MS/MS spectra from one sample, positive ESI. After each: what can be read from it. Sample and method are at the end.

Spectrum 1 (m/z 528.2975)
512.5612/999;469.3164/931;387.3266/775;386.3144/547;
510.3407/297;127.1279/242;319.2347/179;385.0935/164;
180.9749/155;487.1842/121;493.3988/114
The ion is C27H45NO7P+. What was isolated is the M+2 isotope of that ion. Retention 880 s.

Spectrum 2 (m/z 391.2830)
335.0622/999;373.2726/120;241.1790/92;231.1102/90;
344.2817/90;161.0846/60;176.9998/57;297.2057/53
Ion formula probably C24H39O4+. Much of the strong signal is not assigned to this ion. Retention 895 s.

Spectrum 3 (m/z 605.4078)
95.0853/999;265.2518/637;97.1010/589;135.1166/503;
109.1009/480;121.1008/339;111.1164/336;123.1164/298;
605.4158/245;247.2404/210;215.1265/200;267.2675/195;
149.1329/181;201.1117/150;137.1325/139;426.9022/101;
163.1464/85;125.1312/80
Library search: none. Candidate ion formulas, none certain: C32H61O8S+ 0.12. Fragments with one fitting formula: 149.1329 C11H17+, 137.1325 C10H17+, 135.1166 C10H15+, 123.1164 C9H15+, 121.1008 C9H13+, 111.1164 C8H15+, 109.1009 C8H13+, 97.1010 C7H13+, 95.0853 C7H11+. Retention 895 s.

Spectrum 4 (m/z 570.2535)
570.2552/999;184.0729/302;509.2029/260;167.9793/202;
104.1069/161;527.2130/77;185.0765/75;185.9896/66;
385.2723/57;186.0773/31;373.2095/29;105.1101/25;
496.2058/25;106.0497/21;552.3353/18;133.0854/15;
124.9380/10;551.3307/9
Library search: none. No confident formula. Fragments with one fitting formula: 106.0497 C3H8NO3+, 104.1069 C5H14NO+. Commonly read as 104.1069 (choline), though other structures fit. Retention 913 s.

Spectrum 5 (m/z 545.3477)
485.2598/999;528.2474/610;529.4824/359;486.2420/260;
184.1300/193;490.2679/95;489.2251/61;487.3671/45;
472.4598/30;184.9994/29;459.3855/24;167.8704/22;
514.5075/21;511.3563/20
Ion formula probably C31H50N2O4P+. This ion alone may not settle the call. Much of the strong signal is not assigned to this ion. Retention 916 s.

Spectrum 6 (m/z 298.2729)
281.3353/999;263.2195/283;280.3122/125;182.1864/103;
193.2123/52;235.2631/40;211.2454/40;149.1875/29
The ion is C18H36NO2+. Much of the strong signal is not assigned to this ion. Retention 919 s.

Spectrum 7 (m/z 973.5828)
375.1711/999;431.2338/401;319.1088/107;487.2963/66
Ion formula probably C58H87O8P2+. Retention 920 s.
Ranked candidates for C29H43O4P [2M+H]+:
  CC(C)(C)c1cc2c(c(C(C)(C)C)c1)OP(=O)(O)Oc1c(cc(C(C)(C)C)cc1C(C)(C)C)C2: 0.30
  other: 0.70
Peaks:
  431.2338 C25H36O4P+
  375.1711 C21H28O4P+
  319.1088 C17H20O4P+

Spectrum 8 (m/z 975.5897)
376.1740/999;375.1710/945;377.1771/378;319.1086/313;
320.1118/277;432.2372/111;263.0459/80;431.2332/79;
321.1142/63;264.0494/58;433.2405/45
Ion formula probably C58H87O8P2+. What was isolated is the M+2 isotope of that ion. Retention 924 s.

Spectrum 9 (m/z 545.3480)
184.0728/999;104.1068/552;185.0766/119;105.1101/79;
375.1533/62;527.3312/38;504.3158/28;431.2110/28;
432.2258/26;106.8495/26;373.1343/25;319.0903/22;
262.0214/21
Ion formula probably C31H50N2O4P+. This ion alone may not settle the call. Retention 927 s.
Peaks:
  184.0728 C5H15NO4P+
  104.1068 C5H14NO+

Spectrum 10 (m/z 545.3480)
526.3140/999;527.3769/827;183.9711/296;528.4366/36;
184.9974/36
Ion formula probably C31H50N2O4P+. This ion alone may not settle the call. Much of the strong signal is not assigned to this ion. Retention 927 s.

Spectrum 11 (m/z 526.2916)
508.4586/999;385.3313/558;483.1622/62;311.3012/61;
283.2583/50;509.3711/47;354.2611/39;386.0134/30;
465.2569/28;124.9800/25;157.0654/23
The ion is C27H45NO7P+. A better scan would help confirm this. Retention 931 s.

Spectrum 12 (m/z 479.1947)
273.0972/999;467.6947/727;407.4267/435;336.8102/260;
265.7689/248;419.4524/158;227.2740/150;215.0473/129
Ion formula probably C21H37O8P2+. A better scan would help confirm this. Retention 932 s.

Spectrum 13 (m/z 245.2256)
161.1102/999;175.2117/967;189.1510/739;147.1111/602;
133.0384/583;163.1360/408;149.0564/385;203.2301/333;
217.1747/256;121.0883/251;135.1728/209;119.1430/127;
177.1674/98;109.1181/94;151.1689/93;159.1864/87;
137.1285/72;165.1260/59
The ion is C18H29+. A better scan would help confirm this. Much of the strong signal is not assigned to this ion. Retention 955 s.

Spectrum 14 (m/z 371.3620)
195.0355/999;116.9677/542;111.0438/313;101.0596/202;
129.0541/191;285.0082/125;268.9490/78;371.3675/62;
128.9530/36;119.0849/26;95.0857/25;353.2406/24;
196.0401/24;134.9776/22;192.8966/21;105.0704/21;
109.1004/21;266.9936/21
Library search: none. No confident formula. Fragments with one fitting formula: 111.0438 C6H7O2+, 101.0596 C5H9O2+. Retention 956 s.

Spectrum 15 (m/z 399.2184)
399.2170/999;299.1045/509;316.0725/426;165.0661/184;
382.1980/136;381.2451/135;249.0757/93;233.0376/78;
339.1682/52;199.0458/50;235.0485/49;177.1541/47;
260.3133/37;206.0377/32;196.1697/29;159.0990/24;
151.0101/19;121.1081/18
[M+NH4]+ of C22H24FN3O2; best candidate, uncertain: Benperidol, O=C(CCCN1CCC(n2c(=O)[nH]c3ccccc32)CC1)c1ccc(F)cc1. Retention 965 s.

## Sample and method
Species: Mus musculus
Instrument: LTQ Orbitrap Velos
Strain: C57BL/6J
Method: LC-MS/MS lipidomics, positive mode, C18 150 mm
Material: brain cortex
Extract: MPLEx chloroform/methanol, lipid phase
Time: 2 days
Treatment: wild-type West Nile virus
Title: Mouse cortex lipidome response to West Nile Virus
